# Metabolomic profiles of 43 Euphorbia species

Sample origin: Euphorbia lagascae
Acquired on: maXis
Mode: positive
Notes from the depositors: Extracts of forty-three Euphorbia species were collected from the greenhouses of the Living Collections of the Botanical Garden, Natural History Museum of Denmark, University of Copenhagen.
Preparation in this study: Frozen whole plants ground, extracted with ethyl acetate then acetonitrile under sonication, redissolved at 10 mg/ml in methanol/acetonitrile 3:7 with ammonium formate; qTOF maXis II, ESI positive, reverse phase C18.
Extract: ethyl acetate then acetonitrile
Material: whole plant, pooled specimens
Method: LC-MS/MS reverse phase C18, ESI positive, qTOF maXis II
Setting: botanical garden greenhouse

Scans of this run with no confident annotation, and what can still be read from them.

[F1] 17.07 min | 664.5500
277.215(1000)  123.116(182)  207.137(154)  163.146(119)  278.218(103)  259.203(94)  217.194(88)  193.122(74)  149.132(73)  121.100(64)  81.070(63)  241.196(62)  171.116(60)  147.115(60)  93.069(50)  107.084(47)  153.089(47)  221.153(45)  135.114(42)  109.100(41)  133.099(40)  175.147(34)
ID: Formula candidates: C40H74NO6+ 0.79. Top candidate: [M+NH4]+ of C40H70O6. Under C40H74NO6+: fragments: 277.215 C18H29O2+, 259.203 C18H27O+, 221.153 C14H21O2+, 217.194 C16H25+, 207.137 C13H19O2+, 193.122 C12H17O2+, 171.116 C13H15+, 163.146 C12H19+, 153.089 C9H13O2+, 123.116 C9H15+, 109.100 C8H13+, 107.084 C8H11+, 93.069 C7H9+, 81.070 C6H9+. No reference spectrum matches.

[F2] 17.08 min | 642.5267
313.272(1000) [C19H37O3+]  311.257(759) [C19H35O3+]  573.483(638)  337.272(556) [C21H37O3+]  465.357(536)  335.257(532) [C24H33N+•]  261.220(476) [C18H29O+]  467.369(295) [C28H51O5+]  243.210(205) [C18H27+]  95.086(170) [C7H11+]  314.274(152)  263.234(147) [C18H31O+]  163.150(139)  109.101(135) [C8H13+]  507.401(123)  351.249(108) [C21H35O4+]  338.277(105)  277.212(100)  149.134(96)  574.491(92)  591.501(91)  312.257(88)
ID: Best ion formula, uncertain: C37H72NO7+. Estimated probability 0.84.

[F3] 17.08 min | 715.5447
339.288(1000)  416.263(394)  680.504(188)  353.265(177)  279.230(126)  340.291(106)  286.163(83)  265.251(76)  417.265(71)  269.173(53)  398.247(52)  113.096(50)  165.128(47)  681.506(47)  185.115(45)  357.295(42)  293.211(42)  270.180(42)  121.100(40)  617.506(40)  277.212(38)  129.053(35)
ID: Losses from the precursor: H2O + NH3 to 680.504. Low-mass fragments fit 113.096 C7H13O+. No formula scored well. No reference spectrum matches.

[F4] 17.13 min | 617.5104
335.256(1000) [C21H35O3+]  321.241(961) [C20H33O3+]  313.271(893) [C19H37O3+]  617.507(865) [precursor]  336.262(499)  149.131(497)  322.243(483)  337.272(451) [C21H37O3+]  261.219(350) [C18H29O+]  95.085(348) [C7H11+]  163.145(294)  581.448(278)  599.468(276)  135.115(259)  599.513(231)  109.101(224) [C8H13+]  582.456(219)  133.102(205)  235.203(180) [C16H27O+]  582.474(169)  151.144(165)  81.072(160)
ID: Best ion formula, uncertain: C39H69O5+. Estimated probability 0.85.

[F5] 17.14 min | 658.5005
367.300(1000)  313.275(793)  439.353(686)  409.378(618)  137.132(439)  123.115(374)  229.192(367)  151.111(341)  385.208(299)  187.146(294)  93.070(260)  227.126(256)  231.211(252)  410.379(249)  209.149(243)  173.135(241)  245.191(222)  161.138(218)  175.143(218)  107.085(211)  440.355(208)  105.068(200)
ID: Best ion formula, uncertain: C40H68NO6+.

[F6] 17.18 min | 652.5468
339.286(1000) [C21H39O3+]  335.255(691) [C21H35O3+]  261.219(581) [C18H29O+]  617.507(467) [C39H69O5+ (H2O + NH3 lost)]  599.502(379) [C39H67O4+ (2 H2O + NH3 lost)]  243.208(164) [C18H27+]  135.118(104)  163.148(98) [C12H19+]  95.084(97) [C7H11+]  340.291(96)  600.501(92)  177.163(85) [C13H21+]  161.130(79)  336.262(75)  618.516(73)  133.099(66)  121.099(61)  109.100(61) [C8H13+]  277.176(56) [C17H25O3+]  259.207(55)  149.131(53)  107.085(52) [C8H11+]
ID: Best ion formula, uncertain: C39H74NO6+.

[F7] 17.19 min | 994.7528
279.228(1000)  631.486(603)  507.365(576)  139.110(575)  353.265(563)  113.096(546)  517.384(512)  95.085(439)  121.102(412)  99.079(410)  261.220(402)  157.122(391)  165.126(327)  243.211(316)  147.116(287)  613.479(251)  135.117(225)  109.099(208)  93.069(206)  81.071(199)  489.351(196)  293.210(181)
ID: Low-mass fragments fit 157.122 C9H17O2+, 113.096 C7H13O+, 95.085 C7H11+, 93.069 C7H9+. No formula scored well. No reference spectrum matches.

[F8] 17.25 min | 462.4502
445.421(1000) [C27H57O4+ (NH3 lost)]  253.287(418) [C18H37+]  311.328(408)  369.370(395) [C24H49O2+ (C3H11NO2 lost)]  117.090(230) [C6H13O2+]  446.425(228)  85.101(221) [C6H13+]  169.193(204) [C12H25+]  155.179(182) [C11H23+]  113.131(178) [C8H17+]  99.116(170) [C7H15+]  183.211(154)  127.147(150) [C9H19+]  141.163(142) [C10H21+]  71.086(113)  197.225(111) [C14H29+]  370.374(82)  97.100(80) [C7H13+]  312.332(73)  211.239(71)  111.115(49) [C8H15+]  125.132(44) [C9H17+]
ID: Tentatively 1-[1-(1-octadecoxypropan-2-yloxy)propan-2-yloxy]propan-2-ol, CCCCCCCCCCCCCCCCCCOCC(C)OCC(C)OCC(C)O or a related isomer (C27H56O4, [M+NH4]+). Estimated probability 0.50.
Structure candidates for C27H56O4 [M+NH4]+, most likely first: 1-[1-(1-octadecoxypropan-2-yloxy)propan-2-yloxy]propan-2-ol, CCCCCCCCCCCCCCCCCCOCC(C)OCC(C)OCC(C)O 16%; other 84%

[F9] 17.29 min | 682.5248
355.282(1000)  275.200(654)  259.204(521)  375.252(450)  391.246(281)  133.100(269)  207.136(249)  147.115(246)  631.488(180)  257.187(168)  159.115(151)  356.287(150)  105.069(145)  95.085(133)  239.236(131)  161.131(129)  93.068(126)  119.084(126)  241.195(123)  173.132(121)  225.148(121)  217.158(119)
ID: Low-mass fragments fit 173.132 C13H17+, 119.084 C9H11+, 105.069 C8H9+, 95.085 C7H11+, 93.068 C7H9+. No formula scored well. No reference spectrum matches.

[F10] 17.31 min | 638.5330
275.198(1000) [C18H27O2+]  121.100(754)  119.085(722) [C9H11+]  133.100(711)  81.071(687)  159.116(666) [C12H15+]  93.070(632) [C7H9+]  109.099(609)  131.085(597) [C10H11+]  95.085(559) [C7H11+]  107.083(556)  145.100(533) [C11H13+]  149.132(516)  147.116(503)  111.117(487)  97.100(466) [C7H13+]  135.117(444)  91.053(426) [C7H7+]  157.099(399) [C12H13+]  123.114(360)  149.097(360)  171.114(349)
ID: Best ion formula, uncertain: C38H72NO6+. Estimated probability 0.54.

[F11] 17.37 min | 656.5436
327.286(1000) [C20H39O3+]  335.255(638) [C21H35O3+]  521.414(567)  261.220(517) [C18H29O+]  481.385(408) [C29H53O5+]  351.250(171) [C21H35O4+]  587.501(168)  605.508(155)  409.380(125)  149.131(124)  243.209(122) [C18H27+]  109.102(118)  328.290(117)  277.212(111)  522.421(103) [C32H58O5+•]  163.149(98)  95.087(87)  135.116(78)  161.131(76)  313.270(76) [C19H37O3+]  147.117(74)  253.252(73) [C17H33O+]
ID: Best ion formula, uncertain: C38H74NO7+.

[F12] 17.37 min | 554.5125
264.268(1000) [C18H34N+]  536.500(979) [C34H66NO3+ (H2O lost)]  518.488(472) [C34H64NO2+ (2 H2O lost)]  537.502(224)  252.267(223) [C17H34N+]  506.488(196) [C33H64NO2+ (CH4O2 lost)]  282.279(183)  265.270(134)  519.494(101)  272.257(89) [C16H34NO2+]  247.239(43) [C18H31+]  507.491(42)  536.575(36)  211.207(32)  135.114(20)  254.248(19)  121.100(17)  111.117(16)  273.257(15)  283.274(15)  314.266(14)  95.084(13)
ID: A weak lead: Cer 34:1;O3, C34H67NO4, [M+H]+. Estimated probability 0.50.

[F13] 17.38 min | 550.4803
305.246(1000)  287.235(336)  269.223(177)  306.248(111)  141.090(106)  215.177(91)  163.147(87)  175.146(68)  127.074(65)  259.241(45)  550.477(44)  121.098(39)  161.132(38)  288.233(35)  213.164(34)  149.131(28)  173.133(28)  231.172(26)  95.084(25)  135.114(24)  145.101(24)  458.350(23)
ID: Formula candidates: C34H64NO4+ 0.79. Under C34H64NO4+: peaks explained: 305.246 C20H33O2+, 287.235 C20H31O+, 269.223 C20H29+, 259.241 C19H31+, 215.177 C16H23+, 175.146 C13H19+, 163.147 C12H19+, 141.090 C8H13O2+, 127.074 C7H11O2+. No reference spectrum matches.

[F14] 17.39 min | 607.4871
589.478(1000) [C37H65O5+ (H2O lost)]  179.143(967) [C12H19O+]  277.213(920) [C18H29O2+]  313.273(908) [C19H37O3+]  203.178(761) [C15H23+]  441.370(679)  351.249(536) [C21H35O4+]  121.101(316)  191.179(312) [C14H23+]  95.086(261)  161.131(261)  149.131(230)  590.483(226)  163.147(207) [C12H19+]  135.115(196)  189.164(187)  147.117(176)  107.083(174)  207.139(173)  81.071(143)  278.213(143)  93.067(138)
ID: Best ion formula, uncertain: C37H67O6+.

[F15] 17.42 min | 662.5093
313.271(1000) [C19H37O3+]  389.243(606) [C20H38O5P+]  627.470(486) [C36H68O6P+ (H2O + NH3 lost)]  628.471(175)  261.220(135) [C18H29O+]  314.274(111)  239.238(101)  279.229(97) [C18H31O2+]  331.282(95) [C19H39O4+]  335.253(91)  390.244(86)  371.231(52)  573.482(46)  353.266(46) [C21H37O4+]  95.083(45)  243.209(43) [C18H27+]  123.116(38)  591.492(35)  609.464(35)  109.101(34)  121.099(29)  149.129(28)
ID: Best ion formula, uncertain: C36H73NO7P+. Estimated probability 0.74.
